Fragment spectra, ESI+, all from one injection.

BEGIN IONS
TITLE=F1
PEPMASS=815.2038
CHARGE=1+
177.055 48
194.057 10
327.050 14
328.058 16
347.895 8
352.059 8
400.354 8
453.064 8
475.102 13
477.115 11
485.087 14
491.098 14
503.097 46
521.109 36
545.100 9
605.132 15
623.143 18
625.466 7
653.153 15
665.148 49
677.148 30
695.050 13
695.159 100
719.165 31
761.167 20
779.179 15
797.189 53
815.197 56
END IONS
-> Losses from the precursor: C6H10O5 to 653.153, C12H20O10 to 491.098. Eluted at 290 s.

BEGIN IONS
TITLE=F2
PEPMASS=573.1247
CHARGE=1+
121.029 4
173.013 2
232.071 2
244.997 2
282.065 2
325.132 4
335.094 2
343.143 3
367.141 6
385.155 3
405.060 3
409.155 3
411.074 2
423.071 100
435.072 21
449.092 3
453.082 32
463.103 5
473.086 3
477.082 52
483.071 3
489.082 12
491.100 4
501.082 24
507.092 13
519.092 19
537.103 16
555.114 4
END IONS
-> Ion C27H25O14+, likely [M+H]+ of C27H24O14; structure open. Eluted at 288 s.
Annotated peaks: 555.114 = C27H23O13+ (loss of H2O) | 537.103 = C27H21O12+ (loss of 2 H2O) | 519.092 = C27H19O11+ (loss of 3 H2O) | 507.092 = C26H19O11+ (loss of CH6O3) | 501.082 = C27H17O10+ (loss of H8O4) | 491.100 = C26H19O10+ (loss of CH6O4) | 489.082 = C26H17O10+ (loss of CH8O4) | 477.082 = C25H17O10+ (loss of C2H8O4) | 463.103 = C25H19O9+ (loss of C2H6O5) | 453.082 = C23H17O10+ (loss of C4H8O4) | 435.072 = C23H15O9+ (loss of C4H10O5) | 423.071 = C22H15O9+ (loss of C5H10O5) | 121.029 = C7H5O2+

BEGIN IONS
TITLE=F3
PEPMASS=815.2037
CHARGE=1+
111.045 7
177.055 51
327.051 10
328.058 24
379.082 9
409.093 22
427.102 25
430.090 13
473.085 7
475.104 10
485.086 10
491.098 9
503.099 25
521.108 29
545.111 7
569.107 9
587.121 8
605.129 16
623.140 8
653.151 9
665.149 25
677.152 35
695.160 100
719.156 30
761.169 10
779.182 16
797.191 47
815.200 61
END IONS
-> Ion C38H39O20+, likely [M+H]+ of C38H38O20; structure open. A better scan would help confirm this. Eluted at 292 s.
Annotated peaks: 815.200 = C38H39O20+ (precursor) | 797.191 = C38H37O19+ (loss of H2O) | 779.182 = C38H35O18+ (loss of 2 H2O) | 761.169 = C38H33O17+ (loss of 3 H2O) | 695.160 = C34H31O16+ (loss of C4H8O4) | 677.152 = C34H29O15+ (loss of C4H10O5) | 665.149 = C33H29O15+ (loss of C5H10O5) | 653.151 = C32H29O15+ (loss of C6H10O5) | 623.140 = C31H27O14+ (loss of C7H12O6) | 605.129 = C31H25O13+ | 587.121 = C31H23O12+ | 521.108 = C27H21O11+ | 503.099 = C27H19O10+ | 491.098 = C26H19O10+ | 485.086 = C27H17O9+ | 475.104 = C26H19O9+ | 430.090 = C21H18O10+• | 427.102 = C22H19O9+ | 409.093 = C22H17O8+ | 379.082 = C21H15O7+ | 328.058 = C17H12O7+• | 327.051 = C17H11O7+ | 177.055 = C10H9O3+ | 111.045 = C6H7O2+

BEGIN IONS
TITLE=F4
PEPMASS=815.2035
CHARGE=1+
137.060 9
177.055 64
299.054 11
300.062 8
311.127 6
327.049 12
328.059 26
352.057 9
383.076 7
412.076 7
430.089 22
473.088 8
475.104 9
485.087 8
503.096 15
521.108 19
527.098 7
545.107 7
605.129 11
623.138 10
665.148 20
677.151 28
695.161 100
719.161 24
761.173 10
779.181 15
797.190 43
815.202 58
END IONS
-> Ion C38H39O20+, likely [M+H]+ of C38H38O20; structure open. A better scan would help confirm this. Eluted at 294 s.
Annotated peaks: 815.202 = C38H39O20+ (precursor) | 779.181 = C38H35O18+ (loss of 2 H2O) | 761.173 = C38H33O17+ (loss of 3 H2O) | 719.161 = C36H31O16+ (loss of C2H8O4) | 695.161 = C34H31O16+ (loss of C4H8O4) | 677.151 = C34H29O15+ (loss of C4H10O5) | 623.138 = C31H27O14+ (loss of C7H12O6) | 605.129 = C31H25O13+ | 545.107 = C29H21O11+ | 527.098 = C29H19O10+ | 521.108 = C27H21O11+ | 485.087 = C27H17O9+ | 475.104 = C26H19O9+ | 473.088 = C26H17O9+ | 430.089 = C21H18O10+• | 383.076 = C20H15O8+ | 328.059 = C17H12O7+• | 327.049 = C17H11O7+ | 311.127 = C19H19O4+ | 177.055 = C10H9O3+ | 137.060 = C8H9O2+

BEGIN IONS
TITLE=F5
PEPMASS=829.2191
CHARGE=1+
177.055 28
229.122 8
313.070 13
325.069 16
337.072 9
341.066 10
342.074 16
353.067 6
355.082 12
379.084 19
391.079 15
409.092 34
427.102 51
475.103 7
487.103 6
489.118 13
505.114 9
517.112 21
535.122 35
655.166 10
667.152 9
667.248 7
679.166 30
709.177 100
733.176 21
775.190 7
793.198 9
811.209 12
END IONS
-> Ion C39H41O20+, likely [M+H]+ of C39H40O20; structure open. Eluted at 297 s.
Annotated peaks: 811.209 = C39H39O19+ (loss of H2O) | 793.198 = C39H37O18+ (loss of 2 H2O) | 775.190 = C39H35O17+ (loss of 3 H2O) | 733.176 = C37H33O16+ (loss of C2H8O4) | 709.177 = C35H33O16+ (loss of C4H8O4) | 679.166 = C34H31O15+ (loss of C5H10O5) | 667.152 = C29H31O18+ (loss of C10H10O2) | 655.166 = C32H31O15+ (loss of C7H10O5) | 535.122 = C28H23O11+ | 517.112 = C28H21O10+ | 505.114 = C27H21O10+ | 489.118 = C27H21O9+ | 487.103 = C27H19O9+ | 475.103 = C26H19O9+ | 427.102 = C22H19O9+ | 409.092 = C22H17O8+ | 355.082 = C19H15O7+ | 353.067 = C19H13O7+ | 342.074 = C18H14O7+• | 341.066 = C18H13O7+ | 337.072 = C19H13O6+ | 177.055 = C10H9O3+

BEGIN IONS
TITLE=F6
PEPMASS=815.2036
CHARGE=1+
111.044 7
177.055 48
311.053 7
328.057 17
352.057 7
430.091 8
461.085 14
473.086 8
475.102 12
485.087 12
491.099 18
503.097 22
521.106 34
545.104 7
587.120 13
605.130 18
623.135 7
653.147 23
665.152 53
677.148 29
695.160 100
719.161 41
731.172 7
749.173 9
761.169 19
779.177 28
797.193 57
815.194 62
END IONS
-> Losses from the precursor: H2O to 797.193, C12H20O10 to 491.099. Small ions: 111.044 C6H7O2+. Eluted at 287 s.

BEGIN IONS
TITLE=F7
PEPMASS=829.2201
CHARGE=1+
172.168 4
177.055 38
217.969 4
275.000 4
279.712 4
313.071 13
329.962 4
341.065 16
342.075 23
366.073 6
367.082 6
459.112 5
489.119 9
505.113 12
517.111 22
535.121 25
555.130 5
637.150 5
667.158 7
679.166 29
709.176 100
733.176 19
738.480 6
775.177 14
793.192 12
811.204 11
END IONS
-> Ion C39H41O20+, likely [M+H]+ of C39H40O20; structure open. Eluted at 301 s.
Annotated peaks: 733.176 = C37H33O16+ (loss of C2H8O4) | 709.176 = C35H33O16+ (loss of C4H8O4) | 679.166 = C34H31O15+ (loss of C5H10O5) | 555.130 = C31H23O10+ | 505.113 = C27H21O10+ | 489.119 = C27H21O9+ | 367.082 = C20H15O7+ | 342.075 = C18H14O7+• | 341.065 = C18H13O7+ | 313.071 = C17H13O6+ | 177.055 = C10H9O3+

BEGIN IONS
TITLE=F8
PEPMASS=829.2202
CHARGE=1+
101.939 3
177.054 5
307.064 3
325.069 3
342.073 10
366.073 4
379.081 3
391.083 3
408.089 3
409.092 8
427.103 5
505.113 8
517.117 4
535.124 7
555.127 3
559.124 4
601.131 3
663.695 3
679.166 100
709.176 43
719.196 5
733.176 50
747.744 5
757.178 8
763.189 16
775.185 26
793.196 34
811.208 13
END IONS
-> Ion C39H41O20+, likely [M+H]+ of C39H40O20; structure open. Eluted at 290 s.
Annotated peaks: 811.208 = C39H39O19+ (loss of H2O) | 793.196 = C39H37O18+ (loss of 2 H2O) | 775.185 = C39H35O17+ (loss of 3 H2O) | 763.189 = C38H35O17+ (loss of CH6O3) | 757.178 = C39H33O16+ (loss of H8O4) | 733.176 = C37H33O16+ (loss of C2H8O4) | 719.196 = C37H35O15+ (loss of C2H6O5) | 709.176 = C35H33O16+ (loss of C4H8O4) | 679.166 = C34H31O15+ (loss of C5H10O5) | 559.124 = C30H23O11+ | 535.124 = C28H23O11+ | 505.113 = C27H21O10+ | 427.103 = C22H19O9+ | 409.092 = C22H17O8+ | 342.073 = C18H14O7+• | 177.054 = C10H9O3+

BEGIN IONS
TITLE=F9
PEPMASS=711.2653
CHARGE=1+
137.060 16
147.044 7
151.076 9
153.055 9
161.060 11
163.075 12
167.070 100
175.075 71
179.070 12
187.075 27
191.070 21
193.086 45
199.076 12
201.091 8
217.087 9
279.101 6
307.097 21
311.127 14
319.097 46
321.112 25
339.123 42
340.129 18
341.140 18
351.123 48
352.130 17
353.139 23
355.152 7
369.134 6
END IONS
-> Tentative composition C37H43O14+. Eluted at 293 s.
Annotated peaks: 369.134 = C21H21O6+ | 353.139 = C21H21O5+ | 352.130 = C21H20O5+• | 351.123 = C21H19O5+ | 341.140 = C20H21O5+ | 339.123 = C20H19O5+ | 321.112 = C20H17O4+ | 319.097 = C20H15O4+ | 311.127 = C19H19O4+ | 307.097 = C19H15O4+ | 279.101 = C18H15O3+ | 217.087 = C13H13O3+ | 201.091 = C13H13O2+ | 199.076 = C13H11O2+ | 193.086 = C11H13O3+ | 191.070 = C11H11O3+ | 187.075 = C12H11O2+ | 179.070 = C10H11O3+ | 175.075 = C11H11O2+ | 167.070 = C9H11O3+ | 163.075 = C10H11O2+ | 161.060 = C10H9O2+ | 153.055 = C8H9O3+ | 151.076 = C9H11O2+ | 147.044 = C9H7O2+ | 137.060 = C8H9O2+

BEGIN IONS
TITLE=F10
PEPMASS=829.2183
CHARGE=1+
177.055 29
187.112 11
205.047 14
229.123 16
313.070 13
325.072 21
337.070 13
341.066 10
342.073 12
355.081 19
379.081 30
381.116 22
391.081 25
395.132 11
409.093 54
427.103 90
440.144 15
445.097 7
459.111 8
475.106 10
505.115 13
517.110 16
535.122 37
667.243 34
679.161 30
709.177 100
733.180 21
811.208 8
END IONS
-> Ion C39H41O20+, likely [M+H]+ of C39H40O20; structure open. Eluted at 298 s.
Annotated peaks: 811.208 = C39H39O19+ (loss of H2O) | 709.177 = C35H33O16+ (loss of C4H8O4) | 535.122 = C28H23O11+ | 505.115 = C27H21O10+ | 445.097 = C18H21O13+ | 427.103 = C22H19O9+ | 409.093 = C22H17O8+ | 391.081 = C22H15O7+ | 379.081 = C21H15O7+ | 355.081 = C19H15O7+ | 342.073 = C18H14O7+• | 341.066 = C18H13O7+ | 337.070 = C19H13O6+ | 325.072 = C18H13O6+ | 313.070 = C17H13O6+ | 229.123 = C15H17O2+ | 187.112 = C13H15O+ | 177.055 = C10H9O3+

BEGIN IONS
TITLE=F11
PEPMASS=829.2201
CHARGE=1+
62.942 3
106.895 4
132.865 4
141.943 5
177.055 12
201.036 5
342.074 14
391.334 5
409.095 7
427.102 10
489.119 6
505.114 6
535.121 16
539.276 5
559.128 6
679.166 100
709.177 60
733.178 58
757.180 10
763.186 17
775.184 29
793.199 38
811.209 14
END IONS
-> Ion C39H41O20+, likely [M+H]+ of C39H40O20; structure open. Eluted at 292 s.
Annotated peaks: 811.209 = C39H39O19+ (loss of H2O) | 793.199 = C39H37O18+ (loss of 2 H2O) | 763.186 = C38H35O17+ (loss of CH6O3) | 757.180 = C39H33O16+ (loss of H8O4) | 733.178 = C37H33O16+ (loss of C2H8O4) | 709.177 = C35H33O16+ (loss of C4H8O4) | 679.166 = C34H31O15+ (loss of C5H10O5) | 505.114 = C27H21O10+ | 489.119 = C27H21O9+ | 427.102 = C22H19O9+ | 342.074 = C18H14O7+• | 177.055 = C10H9O3+

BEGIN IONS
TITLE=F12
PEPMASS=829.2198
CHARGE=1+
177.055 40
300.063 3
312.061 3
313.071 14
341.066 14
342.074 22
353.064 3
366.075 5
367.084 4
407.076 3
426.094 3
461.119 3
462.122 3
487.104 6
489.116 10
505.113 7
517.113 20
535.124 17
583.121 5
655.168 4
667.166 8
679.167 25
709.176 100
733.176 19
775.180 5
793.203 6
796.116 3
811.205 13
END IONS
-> Ion C39H41O20+, likely [M+H]+ of C39H40O20; structure open. Eluted at 304 s.
Annotated peaks: 733.176 = C37H33O16+ (loss of C2H8O4) | 709.176 = C35H33O16+ (loss of C4H8O4) | 679.167 = C34H31O15+ (loss of C5H10O5) | 667.166 = C33H31O15+ (loss of C6H10O5) | 535.124 = C28H23O11+ | 517.113 = C28H21O10+ | 505.113 = C27H21O10+ | 487.104 = C27H19O9+ | 342.074 = C18H14O7+• | 341.066 = C18H13O7+ | 313.071 = C17H13O6+ | 177.055 = C10H9O3+

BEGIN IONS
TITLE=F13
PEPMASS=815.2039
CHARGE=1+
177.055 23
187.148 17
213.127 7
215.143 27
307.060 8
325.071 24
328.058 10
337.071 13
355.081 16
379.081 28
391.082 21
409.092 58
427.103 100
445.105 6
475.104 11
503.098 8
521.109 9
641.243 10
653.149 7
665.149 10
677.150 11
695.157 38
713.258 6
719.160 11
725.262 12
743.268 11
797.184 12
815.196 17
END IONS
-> Ion C38H39O20+, likely [M+H]+ of C38H38O20; structure open. Class: Flavonoids. Eluted at 295 s.
Annotated peaks: 815.196 = C38H39O20+ (precursor) | 719.160 = C36H31O16+ (loss of C2H8O4) | 677.150 = C34H29O15+ (loss of C4H10O5) | 665.149 = C33H29O15+ (loss of C5H10O5) | 653.149 = C32H29O15+ (loss of C6H10O5) | 521.109 = C27H21O11+ | 503.098 = C27H19O10+ | 475.104 = C26H19O9+ | 445.105 = C11H25O18+ | 427.103 = C22H19O9+ | 409.092 = C22H17O8+ | 391.082 = C22H15O7+ | 379.081 = C21H15O7+ | 355.081 = C19H15O7+ | 337.071 = C19H13O6+ | 328.058 = C17H12O7+• | 325.071 = C18H13O6+ | 307.060 = C18H11O5+ | 215.143 = C15H19O+ | 213.127 = C15H17O+ | 187.148 = C14H19+ | 177.055 = C10H9O3+

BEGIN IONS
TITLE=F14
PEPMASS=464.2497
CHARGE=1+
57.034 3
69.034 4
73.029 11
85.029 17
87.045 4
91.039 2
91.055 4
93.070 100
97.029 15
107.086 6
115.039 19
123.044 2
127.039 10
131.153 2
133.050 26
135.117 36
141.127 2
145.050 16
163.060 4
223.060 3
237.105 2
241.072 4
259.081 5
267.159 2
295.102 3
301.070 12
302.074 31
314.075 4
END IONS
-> [M+NH4]+ of C21H34O10; a weak lead is CC1(C)C2C=C(COC3OC(COC4OCC(O)(CO)C4O)C(O)C(O)C3O)CC1C2 or something close to it. Eluted at 299 s.
Annotated peaks: 259.081 = C11H15O7+ | 145.050 = C6H9O4+ | 135.117 = C10H15+ | 133.050 = C5H9O4+ | 127.039 = C6H7O3+ | 115.039 = C5H7O3+ | 107.086 = C8H11+ | 97.029 = C5H5O2+ | 93.070 = C7H9+ | 87.045 = C4H7O2+ | 85.029 = C4H5O2+ | 73.029 = C3H5O2+ | 69.034 = C4H5O+
Possible structures for C21H34O10 [M+NH4]+ (probability): CC1(C)C2CC=C(COC3OC(COC4OCC(O)(CO)C4O)C(O)C(O)C3O)C1C2 (7%) | CC1(C)C2CC=C(COC3OC(COC4OC(CO)C(O)C4O)C(O)C(O)C3O)C1C2 (6%) | CC1(C)C2C=C(COC3OC(COC4OCC(O)(CO)C4O)C(O)C(O)C3O)CC1C2 (6%) | CC1(C)C2CC=C(COC3OC(COC4OCC(O)C(O)C4O)C(O)C(O)C3O)C1C2 (5%) | none of these (76%)

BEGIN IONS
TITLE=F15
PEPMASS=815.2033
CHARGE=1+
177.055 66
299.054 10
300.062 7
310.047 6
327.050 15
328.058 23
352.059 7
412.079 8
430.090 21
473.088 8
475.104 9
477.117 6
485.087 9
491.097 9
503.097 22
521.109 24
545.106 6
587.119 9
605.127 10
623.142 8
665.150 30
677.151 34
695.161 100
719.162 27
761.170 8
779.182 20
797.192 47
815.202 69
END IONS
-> Ion C38H39O20+, likely [M+H]+ of C38H38O20; structure open. A better scan would help confirm this. Eluted at 293 s.
Annotated peaks: 815.202 = C38H39O20+ (precursor) | 797.192 = C38H37O19+ (loss of H2O) | 779.182 = C38H35O18+ (loss of 2 H2O) | 761.170 = C38H33O17+ (loss of 3 H2O) | 719.162 = C36H31O16+ (loss of C2H8O4) | 695.161 = C34H31O16+ (loss of C4H8O4) | 677.151 = C34H29O15+ (loss of C4H10O5) | 665.150 = C33H29O15+ (loss of C5H10O5) | 623.142 = C31H27O14+ (loss of C7H12O6) | 587.119 = C31H23O12+ | 545.106 = C29H21O11+ | 521.109 = C27H21O11+ | 503.097 = C27H19O10+ | 491.097 = C26H19O10+ | 485.087 = C27H17O9+ | 477.117 = C26H21O9+ | 475.104 = C26H19O9+ | 473.088 = C26H17O9+ | 430.090 = C21H18O10+• | 328.058 = C17H12O7+• | 327.050 = C17H11O7+ | 177.055 = C10H9O3+

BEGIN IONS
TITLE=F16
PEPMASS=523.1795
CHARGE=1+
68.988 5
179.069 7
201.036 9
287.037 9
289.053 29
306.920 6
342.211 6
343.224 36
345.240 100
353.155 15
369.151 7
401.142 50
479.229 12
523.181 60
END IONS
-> Tentative composition C23H32NaO12+. Eluted at 302 s.

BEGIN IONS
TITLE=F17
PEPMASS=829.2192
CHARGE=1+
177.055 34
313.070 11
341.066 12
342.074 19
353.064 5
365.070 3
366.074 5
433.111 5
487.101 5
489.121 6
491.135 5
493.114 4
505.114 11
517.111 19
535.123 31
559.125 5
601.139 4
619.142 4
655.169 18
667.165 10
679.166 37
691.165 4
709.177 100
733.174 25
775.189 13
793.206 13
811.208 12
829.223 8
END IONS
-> Ion C39H41O20+, likely [M+H]+ of C39H40O20; structure open. Eluted at 294 s.
Annotated peaks: 829.223 = C39H41O20+ (precursor) | 811.208 = C39H39O19+ (loss of H2O) | 775.189 = C39H35O17+ (loss of 3 H2O) | 709.177 = C35H33O16+ (loss of C4H8O4) | 691.165 = C35H31O15+ (loss of C4H10O5) | 679.166 = C34H31O15+ (loss of C5H10O5) | 667.165 = C33H31O15+ (loss of C6H10O5) | 655.169 = C32H31O15+ (loss of C7H10O5) | 601.139 = C25H29O17+ | 559.125 = C30H23O11+ | 535.123 = C28H23O11+ | 505.114 = C27H21O10+ | 491.135 = C27H23O9+ | 342.074 = C18H14O7+• | 341.066 = C18H13O7+ | 313.070 = C17H13O6+ | 177.055 = C10H9O3+

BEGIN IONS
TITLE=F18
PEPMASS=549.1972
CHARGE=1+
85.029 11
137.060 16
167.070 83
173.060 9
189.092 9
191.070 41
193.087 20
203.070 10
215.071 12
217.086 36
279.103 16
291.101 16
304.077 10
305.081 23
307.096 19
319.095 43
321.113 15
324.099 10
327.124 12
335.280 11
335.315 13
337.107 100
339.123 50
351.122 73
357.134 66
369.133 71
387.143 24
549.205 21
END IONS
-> [M+H]+ of C27H32O12; a weak lead is COc1cc(C2Oc3c(OC)cc(C=CC=O)cc3C2COC2OC(CO)C(O)C(O)C2O)cc(OC)c1O or something close to it. Class: 2-arylbenzofuran flavonoids. Eluted at 302 s.
Annotated peaks: 387.143 = C21H23O7+ (loss of C6H10O5) | 369.133 = C21H21O6+ (loss of C6H12O6) | 357.134 = C20H21O6+ (loss of C7H12O6) | 351.122 = C21H19O5+ (loss of C6H14O7) | 339.123 = C20H19O5+ | 337.107 = C20H17O5+ | 327.124 = C19H19O5+ | 321.113 = C20H17O4+ | 307.096 = C19H15O4+ | 291.101 = C19H15O3+ | 217.086 = C13H13O3+ | 215.071 = C13H11O3+ | 203.070 = C12H11O3+ | 193.087 = C11H13O3+ | 191.070 = C11H11O3+ | 189.092 = C12H13O2+ | 173.060 = C11H9O2+ | 167.070 = C9H11O3+ | 137.060 = C8H9O2+ | 85.029 = C4H5O2+
Possible structures for C27H32O12 [M+H]+ (probability): COc1cc(C2Oc3c(OC)cc(C=CC=O)cc3C2COC2OC(CO)C(O)C(O)C2O)cc(OC)c1O (29%) | none of these (71%)

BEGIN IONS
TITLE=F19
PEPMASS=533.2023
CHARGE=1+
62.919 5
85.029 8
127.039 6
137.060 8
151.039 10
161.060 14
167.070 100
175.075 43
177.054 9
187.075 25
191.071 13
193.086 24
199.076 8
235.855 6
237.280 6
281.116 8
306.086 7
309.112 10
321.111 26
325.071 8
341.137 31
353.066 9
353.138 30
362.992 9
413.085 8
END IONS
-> [M+H-H2O]+ of C27H34O12; a weak lead is COc1cc(C2Oc3c(OC)cc(C=CCO)cc3C2COC2OC(CO)C(O)C(O)C2O)cc(OC)c1O or something close to it. Class: 2-arylbenzofuran flavonoids. Eluted at 294 s.
Annotated peaks: 353.138 = C21H21O5+ (loss of C6H12O6) | 325.071 = C18H13O6+ | 321.111 = C20H17O4+ | 309.112 = C19H17O4+ | 199.076 = C13H11O2+ | 193.086 = C11H13O3+ | 191.071 = C11H11O3+ | 187.075 = C12H11O2+ | 177.054 = C10H9O3+ | 175.075 = C11H11O2+ | 167.070 = C9H11O3+ | 161.060 = C10H9O2+ | 151.039 = C8H7O3+ | 137.060 = C8H9O2+ | 127.039 = C6H7O3+ | 85.029 = C4H5O2+

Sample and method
Organism or sample type: Ratibida pinnata
Acquired on: Orbitrap Fusion
Study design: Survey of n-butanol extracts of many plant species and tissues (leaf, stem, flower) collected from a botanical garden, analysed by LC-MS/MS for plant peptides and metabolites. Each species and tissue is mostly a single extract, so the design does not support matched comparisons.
Sample: material: stem; setting: botanical garden, adult live plants
Title: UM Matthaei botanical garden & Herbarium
